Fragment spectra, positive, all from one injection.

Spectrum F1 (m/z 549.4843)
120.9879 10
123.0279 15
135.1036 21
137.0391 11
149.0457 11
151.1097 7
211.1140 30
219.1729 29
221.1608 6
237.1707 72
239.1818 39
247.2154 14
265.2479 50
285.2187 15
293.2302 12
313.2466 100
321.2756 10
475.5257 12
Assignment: Ion formula C35H65O4+; adduct and structure open. A better scan would help confirm this. It comes off at 70.7 min.

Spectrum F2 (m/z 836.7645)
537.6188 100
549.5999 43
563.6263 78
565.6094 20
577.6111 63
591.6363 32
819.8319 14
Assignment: Best ion formula, uncertain: C52H102NO6+. A better scan would help confirm this. It comes off at 70.7 min.

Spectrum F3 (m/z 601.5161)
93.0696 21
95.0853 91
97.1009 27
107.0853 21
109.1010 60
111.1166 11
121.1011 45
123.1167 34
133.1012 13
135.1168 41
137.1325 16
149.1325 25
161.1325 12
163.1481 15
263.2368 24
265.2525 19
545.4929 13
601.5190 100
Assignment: Likely formula C39H70O5 ([M+H-H2O]+, ion C39H69O4+). It comes off at 70.7 min.
Peaks:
  93.0696: C7H9+
  95.0853: C7H11+
  97.1009: C7H13+
  107.0853: C8H11+
  109.1010: C8H13+
  111.1166: C8H15+
  121.1011: C9H13+
  123.1167: C9H15+
  133.1012: C10H13+
  135.1168: C10H15+
  137.1325: C10H17+
  149.1325: C11H17+
  161.1325: C12H17+
  163.1481: C12H19+
  263.2368: C18H31O+
  265.2525: C18H33O+
  545.4929: C36H65O3+ (loss of C3H4O)
  601.5190: C39H69O4+ precursor

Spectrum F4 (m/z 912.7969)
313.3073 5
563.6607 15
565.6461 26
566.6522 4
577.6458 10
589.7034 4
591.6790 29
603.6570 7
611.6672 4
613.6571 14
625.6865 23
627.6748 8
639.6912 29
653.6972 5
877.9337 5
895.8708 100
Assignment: Best ion formula, uncertain: C58H106NO6+. It comes off at 70.8 min.

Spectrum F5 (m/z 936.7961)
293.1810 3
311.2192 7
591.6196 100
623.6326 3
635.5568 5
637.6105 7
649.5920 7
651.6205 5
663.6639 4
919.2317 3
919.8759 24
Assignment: Best ion formula, uncertain: C60H106NO6+. It comes off at 70.8 min.

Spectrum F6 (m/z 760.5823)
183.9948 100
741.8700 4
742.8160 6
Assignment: Likely the lipid PC 34:1 (C42H82NO8P, [M+H]+). It comes off at 70.8 min.

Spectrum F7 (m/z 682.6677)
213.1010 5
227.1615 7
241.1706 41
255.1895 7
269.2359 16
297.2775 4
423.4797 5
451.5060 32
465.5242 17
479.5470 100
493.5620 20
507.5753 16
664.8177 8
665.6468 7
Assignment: Best ion formula, uncertain: C43H88NO4+. A better scan would help confirm this. It comes off at 70.8 min.

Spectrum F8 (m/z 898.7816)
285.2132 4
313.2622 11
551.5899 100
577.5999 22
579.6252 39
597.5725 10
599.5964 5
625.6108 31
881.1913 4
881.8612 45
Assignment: Best ion formula, uncertain: C57H104NO6+. It comes off at 70.9 min.

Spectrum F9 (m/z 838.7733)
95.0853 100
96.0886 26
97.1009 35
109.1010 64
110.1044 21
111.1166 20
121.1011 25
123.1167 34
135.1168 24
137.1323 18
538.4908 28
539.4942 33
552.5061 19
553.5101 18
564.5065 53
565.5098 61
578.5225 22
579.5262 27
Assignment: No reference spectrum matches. No confident formula. Low-mass fragments fit 137.1323 C10H17+, 135.1168 C10H15+, 123.1167 C9H15+, 121.1011 C9H13+, 111.1166 C8H15+, 109.1010 C8H13+, 97.1009 C7H13+, 95.0853 C7H11+. It comes off at 70.9 min.

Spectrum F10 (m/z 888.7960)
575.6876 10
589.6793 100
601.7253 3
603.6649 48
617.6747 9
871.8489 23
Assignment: Best ion formula, uncertain: C56H106NO6+. A better scan would help confirm this. Much of the strong signal is not assigned to this ion. It comes off at 70.9 min.

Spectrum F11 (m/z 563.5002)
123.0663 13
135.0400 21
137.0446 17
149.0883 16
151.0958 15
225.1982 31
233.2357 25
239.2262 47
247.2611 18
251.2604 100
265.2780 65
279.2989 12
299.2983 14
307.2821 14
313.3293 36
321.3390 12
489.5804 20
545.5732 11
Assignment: Ion formula C36H67O4+; adduct and structure open. A better scan would help confirm this. It comes off at 70.9 min.

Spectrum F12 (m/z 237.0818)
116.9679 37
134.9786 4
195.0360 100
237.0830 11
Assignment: Likely calcium adduct ion: CaC8H21O3S+. It comes off at 70.9 min.

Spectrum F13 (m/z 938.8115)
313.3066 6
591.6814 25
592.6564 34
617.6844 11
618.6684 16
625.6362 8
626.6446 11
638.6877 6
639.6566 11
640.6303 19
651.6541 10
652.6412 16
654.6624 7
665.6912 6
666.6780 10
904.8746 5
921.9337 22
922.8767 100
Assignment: Best ion formula, uncertain: C60H108NO6+. It comes off at 70.9 min.

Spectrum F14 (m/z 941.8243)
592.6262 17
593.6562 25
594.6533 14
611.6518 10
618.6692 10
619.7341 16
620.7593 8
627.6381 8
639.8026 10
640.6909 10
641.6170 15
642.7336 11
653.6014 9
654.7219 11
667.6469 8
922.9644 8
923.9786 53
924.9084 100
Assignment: Best ion formula, uncertain: C59H109N2O6+. This ion alone may not settle the call. It comes off at 71.0 min.

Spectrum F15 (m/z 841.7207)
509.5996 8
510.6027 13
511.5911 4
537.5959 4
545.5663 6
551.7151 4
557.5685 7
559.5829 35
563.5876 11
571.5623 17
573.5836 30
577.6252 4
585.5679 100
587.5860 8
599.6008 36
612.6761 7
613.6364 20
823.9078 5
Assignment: Ion formula C52H98NaO6+; adduct and structure open. A better scan would help confirm this. It comes off at 71.0 min.

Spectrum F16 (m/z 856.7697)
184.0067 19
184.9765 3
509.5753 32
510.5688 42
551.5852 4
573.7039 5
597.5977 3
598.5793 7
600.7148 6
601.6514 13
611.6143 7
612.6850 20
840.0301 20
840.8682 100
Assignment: Best ion formula, uncertain: C55H102NO5+. A better scan would help confirm this. Much of the strong signal is not assigned to this ion. It comes off at 71.0 min.

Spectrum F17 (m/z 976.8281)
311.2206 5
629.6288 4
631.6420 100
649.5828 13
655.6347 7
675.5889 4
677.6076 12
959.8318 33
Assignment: Best ion formula, uncertain: C63H110NO6+. It comes off at 71.0 min.

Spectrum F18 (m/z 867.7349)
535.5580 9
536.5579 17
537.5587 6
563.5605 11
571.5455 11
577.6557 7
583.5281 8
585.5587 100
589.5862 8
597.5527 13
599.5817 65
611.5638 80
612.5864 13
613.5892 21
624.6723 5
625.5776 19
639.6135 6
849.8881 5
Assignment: Best ion formula, uncertain: C54H100NaO6+. A better scan would help confirm this. It comes off at 71.0 min.

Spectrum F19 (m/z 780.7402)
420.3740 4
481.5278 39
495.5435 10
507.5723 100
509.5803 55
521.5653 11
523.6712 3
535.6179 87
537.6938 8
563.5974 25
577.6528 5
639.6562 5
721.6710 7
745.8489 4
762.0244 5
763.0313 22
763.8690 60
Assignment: Best ion formula, uncertain: C49H98NO5+. It comes off at 71.1 min.
Peaks:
  521.5653: C36H73O+
  535.6179: C38H79+
  721.6710: C46H89O5+ (loss of C3H9N)

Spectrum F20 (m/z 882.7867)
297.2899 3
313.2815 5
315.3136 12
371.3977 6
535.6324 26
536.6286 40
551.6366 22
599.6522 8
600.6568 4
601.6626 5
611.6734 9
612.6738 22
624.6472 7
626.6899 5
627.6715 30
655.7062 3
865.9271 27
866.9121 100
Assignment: Best ion formula, uncertain: C57H104NO5+. A better scan would help confirm this. Much of the strong signal is not assigned to this ion. It comes off at 71.1 min.

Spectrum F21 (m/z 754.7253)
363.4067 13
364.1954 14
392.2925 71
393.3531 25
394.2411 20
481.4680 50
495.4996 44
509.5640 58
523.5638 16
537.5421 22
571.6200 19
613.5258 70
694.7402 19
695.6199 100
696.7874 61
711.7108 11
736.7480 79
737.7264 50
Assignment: Best ion formula, uncertain: C47H96NO5+. It comes off at 71.1 min.

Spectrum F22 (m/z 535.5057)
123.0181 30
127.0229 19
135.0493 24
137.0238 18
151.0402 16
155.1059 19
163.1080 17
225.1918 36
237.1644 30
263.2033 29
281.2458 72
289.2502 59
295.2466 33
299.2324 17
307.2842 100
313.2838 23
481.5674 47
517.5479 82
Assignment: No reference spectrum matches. No confident formula. Low-mass fragments fit 163.1080 C6H15N2O3+. It comes off at 71.1 min.

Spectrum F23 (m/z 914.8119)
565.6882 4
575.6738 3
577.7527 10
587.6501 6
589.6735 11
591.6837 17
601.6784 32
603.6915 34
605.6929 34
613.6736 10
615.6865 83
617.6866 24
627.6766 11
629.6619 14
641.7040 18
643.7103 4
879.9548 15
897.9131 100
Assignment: Best ion formula, uncertain: C58H108NO6+. It comes off at 71.2 min.

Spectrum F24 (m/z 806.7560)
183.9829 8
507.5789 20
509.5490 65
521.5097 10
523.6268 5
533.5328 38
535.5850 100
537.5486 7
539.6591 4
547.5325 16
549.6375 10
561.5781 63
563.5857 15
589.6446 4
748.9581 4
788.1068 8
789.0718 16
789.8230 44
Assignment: Best ion formula, uncertain: C51H100NO5+. A better scan would help confirm this. It comes off at 71.2 min.

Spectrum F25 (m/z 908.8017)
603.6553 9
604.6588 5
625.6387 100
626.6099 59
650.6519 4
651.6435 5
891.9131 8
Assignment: Best ion formula, uncertain: C59H106NO5+. This ion alone may not settle the call. It comes off at 71.2 min.
Peaks:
  626.6099: C39H80NO4+
  651.6435: C46H83O+

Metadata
Organism or sample type: Homo sapiens
Instrument: LTQ Orbitrap Velos
Preparation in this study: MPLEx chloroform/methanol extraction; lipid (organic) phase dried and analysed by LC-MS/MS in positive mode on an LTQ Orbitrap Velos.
Material: Calu-3 2B4 cells
Method: lipidomics, positive mode
Treatment: icMERS-CoV infection
Time: 7 hours
Project: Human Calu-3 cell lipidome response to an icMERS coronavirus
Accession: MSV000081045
